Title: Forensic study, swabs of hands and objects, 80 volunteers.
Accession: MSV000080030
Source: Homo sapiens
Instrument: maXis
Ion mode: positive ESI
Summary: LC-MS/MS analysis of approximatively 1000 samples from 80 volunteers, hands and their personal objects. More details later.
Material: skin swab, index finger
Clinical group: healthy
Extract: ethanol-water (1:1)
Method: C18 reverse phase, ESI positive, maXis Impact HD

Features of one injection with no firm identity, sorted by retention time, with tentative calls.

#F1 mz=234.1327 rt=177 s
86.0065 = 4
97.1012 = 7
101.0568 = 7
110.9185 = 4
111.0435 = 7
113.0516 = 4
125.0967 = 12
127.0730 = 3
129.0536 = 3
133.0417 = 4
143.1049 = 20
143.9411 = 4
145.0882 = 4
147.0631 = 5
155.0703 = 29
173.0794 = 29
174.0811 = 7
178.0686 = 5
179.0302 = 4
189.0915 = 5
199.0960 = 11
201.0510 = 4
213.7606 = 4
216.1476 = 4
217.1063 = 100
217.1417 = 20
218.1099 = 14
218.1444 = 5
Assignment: Ion formula C10H20NO5+; adduct and structure open. A better scan would help confirm this.
Assigned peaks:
- 217.1063 C10H17O5+ (NH3 lost)
- 199.0960 C10H15O4+ (H2O + NH3 lost)
- 173.0794 C8H13O4+ (C2H7NO lost)
- 155.0703 C8H11O3+ (C2H9NO2 lost)
- 125.0967 C8H13O+ (C2H7NO4 lost)
- 111.0435 C6H7O2+ (C4H13NO3 lost)
- 97.1012 C7H13+ (C3H7NO5 lost)

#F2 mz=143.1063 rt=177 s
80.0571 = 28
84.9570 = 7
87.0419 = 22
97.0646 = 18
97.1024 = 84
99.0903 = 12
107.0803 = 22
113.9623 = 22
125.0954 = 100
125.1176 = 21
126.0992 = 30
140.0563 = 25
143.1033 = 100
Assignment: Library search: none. No formula scored well. Neutral losses: H2O to 125.0954, C2H6O to 97.0646.

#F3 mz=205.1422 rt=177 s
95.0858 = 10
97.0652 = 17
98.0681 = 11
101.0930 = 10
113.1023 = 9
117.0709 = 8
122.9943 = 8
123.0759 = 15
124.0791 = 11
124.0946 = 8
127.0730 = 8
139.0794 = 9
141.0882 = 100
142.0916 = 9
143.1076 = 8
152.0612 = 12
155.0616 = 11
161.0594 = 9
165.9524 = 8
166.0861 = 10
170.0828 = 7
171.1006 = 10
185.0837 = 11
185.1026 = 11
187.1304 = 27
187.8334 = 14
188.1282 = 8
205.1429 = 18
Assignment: Tentative composition C10H21O4+. Some main peaks are unassigned, so the spectrum may be mixed.

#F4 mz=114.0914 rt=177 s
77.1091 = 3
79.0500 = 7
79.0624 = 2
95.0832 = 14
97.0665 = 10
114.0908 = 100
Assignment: Tentative composition C6H12NO+.

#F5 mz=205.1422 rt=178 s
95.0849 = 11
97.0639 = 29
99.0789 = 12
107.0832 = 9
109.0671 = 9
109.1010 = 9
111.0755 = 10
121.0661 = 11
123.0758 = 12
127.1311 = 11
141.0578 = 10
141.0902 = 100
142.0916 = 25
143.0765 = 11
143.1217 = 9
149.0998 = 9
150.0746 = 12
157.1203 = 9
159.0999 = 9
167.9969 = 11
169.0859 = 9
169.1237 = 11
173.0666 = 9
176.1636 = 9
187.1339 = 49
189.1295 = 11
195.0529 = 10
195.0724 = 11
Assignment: Ion formula C10H21O4+; adduct and structure open.

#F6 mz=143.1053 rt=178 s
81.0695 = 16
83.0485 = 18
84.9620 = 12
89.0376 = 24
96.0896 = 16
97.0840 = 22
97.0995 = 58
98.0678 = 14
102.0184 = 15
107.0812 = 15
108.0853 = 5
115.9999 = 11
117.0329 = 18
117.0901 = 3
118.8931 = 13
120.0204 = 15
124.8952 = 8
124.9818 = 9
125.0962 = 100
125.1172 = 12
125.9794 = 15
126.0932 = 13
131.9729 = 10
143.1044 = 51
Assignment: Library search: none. No formula scored well. Neutral losses: CH2O2 to 97.0995. Low-mass fragments fit 125.0962 C8H13O+, 81.0695 C6H9+.

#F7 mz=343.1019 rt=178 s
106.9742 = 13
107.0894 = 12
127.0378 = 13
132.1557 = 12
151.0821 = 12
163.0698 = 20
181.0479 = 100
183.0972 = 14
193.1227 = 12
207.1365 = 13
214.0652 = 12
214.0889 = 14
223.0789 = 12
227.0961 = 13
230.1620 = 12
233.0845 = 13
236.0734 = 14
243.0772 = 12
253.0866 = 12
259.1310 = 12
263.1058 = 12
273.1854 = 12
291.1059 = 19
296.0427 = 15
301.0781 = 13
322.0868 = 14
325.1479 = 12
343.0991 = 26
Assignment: Tentative composition C15H19O9+. A better scan would help confirm this. Some main peaks are unassigned, so the spectrum may be mixed.

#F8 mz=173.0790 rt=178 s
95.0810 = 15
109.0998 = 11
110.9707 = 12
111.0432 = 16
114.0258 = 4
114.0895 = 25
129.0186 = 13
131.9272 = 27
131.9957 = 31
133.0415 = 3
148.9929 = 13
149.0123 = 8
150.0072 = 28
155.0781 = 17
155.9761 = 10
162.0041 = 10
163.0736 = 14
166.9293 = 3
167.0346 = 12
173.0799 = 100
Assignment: Tentative composition C8H13O4+. A better scan would help confirm this.

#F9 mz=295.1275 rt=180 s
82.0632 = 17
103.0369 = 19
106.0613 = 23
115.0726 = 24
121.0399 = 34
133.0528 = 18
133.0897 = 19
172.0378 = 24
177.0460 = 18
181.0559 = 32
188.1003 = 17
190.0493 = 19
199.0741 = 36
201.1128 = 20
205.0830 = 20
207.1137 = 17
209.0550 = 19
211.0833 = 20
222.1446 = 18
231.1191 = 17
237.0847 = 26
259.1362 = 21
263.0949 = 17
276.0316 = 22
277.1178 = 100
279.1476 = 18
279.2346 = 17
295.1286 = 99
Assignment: Tentative composition C14H19N2O5+. The call may need more than this one scan.

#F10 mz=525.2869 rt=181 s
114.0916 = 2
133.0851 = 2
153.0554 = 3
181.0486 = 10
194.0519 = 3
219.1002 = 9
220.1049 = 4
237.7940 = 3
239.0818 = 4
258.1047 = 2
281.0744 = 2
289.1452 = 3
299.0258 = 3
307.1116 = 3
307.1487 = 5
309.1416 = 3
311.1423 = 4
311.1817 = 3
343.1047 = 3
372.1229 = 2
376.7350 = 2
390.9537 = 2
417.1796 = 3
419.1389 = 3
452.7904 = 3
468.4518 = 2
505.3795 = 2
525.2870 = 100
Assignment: Tentative composition C22H46NaO12+. Another ion of the same compound would help confirm this.

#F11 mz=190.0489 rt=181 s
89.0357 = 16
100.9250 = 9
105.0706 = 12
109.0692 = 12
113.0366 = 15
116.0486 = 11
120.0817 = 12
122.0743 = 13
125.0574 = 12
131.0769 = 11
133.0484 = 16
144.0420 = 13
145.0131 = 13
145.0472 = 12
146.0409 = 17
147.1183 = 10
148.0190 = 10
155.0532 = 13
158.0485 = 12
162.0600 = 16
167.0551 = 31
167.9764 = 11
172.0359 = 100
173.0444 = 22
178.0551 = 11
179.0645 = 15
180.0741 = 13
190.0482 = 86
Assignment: Tentative composition C10H8NO3+. Some main peaks are unassigned, so the spectrum may be mixed.

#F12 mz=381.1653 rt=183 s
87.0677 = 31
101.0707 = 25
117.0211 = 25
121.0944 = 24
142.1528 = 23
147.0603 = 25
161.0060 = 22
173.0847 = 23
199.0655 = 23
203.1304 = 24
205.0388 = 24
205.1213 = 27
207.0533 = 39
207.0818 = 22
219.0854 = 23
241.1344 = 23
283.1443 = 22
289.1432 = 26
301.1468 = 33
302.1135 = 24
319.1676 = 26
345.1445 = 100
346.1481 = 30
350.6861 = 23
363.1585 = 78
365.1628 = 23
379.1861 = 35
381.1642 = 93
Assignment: Tentative composition C21H26NaO5+. A better scan would help confirm this. Some main peaks are unassigned, so the spectrum may be mixed.

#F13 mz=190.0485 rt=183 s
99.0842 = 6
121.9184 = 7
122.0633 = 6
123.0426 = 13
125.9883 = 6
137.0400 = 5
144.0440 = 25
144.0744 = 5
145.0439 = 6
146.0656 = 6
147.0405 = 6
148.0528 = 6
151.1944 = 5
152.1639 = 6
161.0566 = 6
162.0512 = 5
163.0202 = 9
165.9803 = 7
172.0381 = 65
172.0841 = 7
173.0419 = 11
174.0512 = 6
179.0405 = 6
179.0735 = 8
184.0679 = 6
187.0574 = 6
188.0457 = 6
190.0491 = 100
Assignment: Ion C10H8NO3+, likely [M+H]+ of C10H7NO3; structure open.
Assigned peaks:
- 172.0381 C10H6NO2+ (H2O lost)
- 144.0440 C9H6NO+ (CH2O2 lost)
- 123.0426 C7H7O2+ (C3HNO lost)

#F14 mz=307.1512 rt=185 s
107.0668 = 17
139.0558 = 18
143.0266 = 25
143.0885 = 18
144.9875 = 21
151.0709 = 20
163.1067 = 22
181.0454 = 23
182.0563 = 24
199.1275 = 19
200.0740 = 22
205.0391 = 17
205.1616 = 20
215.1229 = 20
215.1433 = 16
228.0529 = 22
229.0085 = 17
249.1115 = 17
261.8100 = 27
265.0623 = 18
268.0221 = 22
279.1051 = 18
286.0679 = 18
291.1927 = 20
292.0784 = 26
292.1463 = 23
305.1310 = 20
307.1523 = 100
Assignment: Tentative composition C15H24NaO5+. The call may need more than this one scan. Some main peaks are unassigned, so the spectrum may be mixed.

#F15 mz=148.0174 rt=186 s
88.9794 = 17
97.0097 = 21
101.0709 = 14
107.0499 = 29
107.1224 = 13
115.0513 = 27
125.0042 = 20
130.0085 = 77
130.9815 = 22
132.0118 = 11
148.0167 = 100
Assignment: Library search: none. No formula scored well.

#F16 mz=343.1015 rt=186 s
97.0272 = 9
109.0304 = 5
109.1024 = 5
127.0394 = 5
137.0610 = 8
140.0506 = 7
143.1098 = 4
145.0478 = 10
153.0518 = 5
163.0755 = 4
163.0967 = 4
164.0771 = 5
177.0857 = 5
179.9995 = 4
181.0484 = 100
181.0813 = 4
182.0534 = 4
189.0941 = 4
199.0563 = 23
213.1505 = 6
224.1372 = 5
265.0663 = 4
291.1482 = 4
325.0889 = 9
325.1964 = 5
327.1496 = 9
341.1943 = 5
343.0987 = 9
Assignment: Ion C15H19O9+, likely [M+H]+ of C15H18O9; structure open.
Assigned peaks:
- 343.0987 C15H19O9+ precursor
- 325.0889 C15H17O8+ (H2O lost)
- 181.0484 C9H9O4+ (C6H10O5 lost)
- 163.0967 C7H15O4+ (C8H4O5 lost)
- 163.0755 C10H11O2+ (C5H8O7 lost)
- 127.0394 C6H7O3+
- 97.0272 C5H5O2+

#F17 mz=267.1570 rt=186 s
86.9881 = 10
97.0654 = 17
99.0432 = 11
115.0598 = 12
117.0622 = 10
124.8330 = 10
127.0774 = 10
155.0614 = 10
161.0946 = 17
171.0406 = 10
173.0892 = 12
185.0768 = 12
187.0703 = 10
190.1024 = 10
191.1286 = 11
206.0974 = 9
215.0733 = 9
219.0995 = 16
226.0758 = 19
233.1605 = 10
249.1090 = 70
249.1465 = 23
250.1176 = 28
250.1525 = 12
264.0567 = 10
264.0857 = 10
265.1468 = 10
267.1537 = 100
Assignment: Tentative composition C13H24NaO4+. Another ion of the same compound would help confirm this.

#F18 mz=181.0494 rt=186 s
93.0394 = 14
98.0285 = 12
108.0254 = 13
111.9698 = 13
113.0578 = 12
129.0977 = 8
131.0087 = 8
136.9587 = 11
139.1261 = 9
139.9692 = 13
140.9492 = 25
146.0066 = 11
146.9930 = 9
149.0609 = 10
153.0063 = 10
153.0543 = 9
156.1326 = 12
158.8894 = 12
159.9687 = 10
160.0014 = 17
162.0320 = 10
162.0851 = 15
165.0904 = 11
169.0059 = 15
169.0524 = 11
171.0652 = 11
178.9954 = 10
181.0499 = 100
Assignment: Tentative composition C9H9O4+. Some main peaks are unassigned, so the spectrum may be mixed.

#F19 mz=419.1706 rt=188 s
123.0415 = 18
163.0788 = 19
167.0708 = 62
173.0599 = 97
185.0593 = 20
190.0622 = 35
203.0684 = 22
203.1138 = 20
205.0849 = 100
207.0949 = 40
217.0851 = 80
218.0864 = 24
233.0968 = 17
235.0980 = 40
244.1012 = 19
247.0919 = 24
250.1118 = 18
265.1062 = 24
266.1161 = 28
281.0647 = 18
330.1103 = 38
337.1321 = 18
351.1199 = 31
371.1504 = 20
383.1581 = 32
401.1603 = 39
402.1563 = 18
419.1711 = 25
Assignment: Tentatively syringaresinol, COc1cc(C2OCC3C(c4cc(OC)c(O)c(OC)c4)OCC23)cc(OC)c1O (C22H26O8, [M+H]+).
Assigned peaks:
- 419.1711 C22H27O8+ precursor
- 401.1603 C22H25O7+ (H2O lost)
- 371.1504 C21H23O6+ (CH4O2 lost)
- 351.1199 C21H19O5+ (CH8O3 lost)
- 330.1103 C18H18O6+•
- 281.0647 C13H13O7+ (C9H14O lost)
- 265.1062 C14H17O5+ (C8H10O3 lost)
- 217.0851 C13H13O3+
- 205.0849 C12H13O3+
- 203.0684 C12H11O3+
- 190.0622 C11H10O3+•
- 185.0593 C12H9O2+
- 173.0599 C11H9O2+
- 167.0708 C9H11O3+
Structure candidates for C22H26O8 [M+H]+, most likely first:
- syringaresinol, COc1cc(C2OCC3C(c4cc(OC)c(O)c(OC)c4)OCC23)cc(OC)c1O: 0.56
- not listed: 0.44
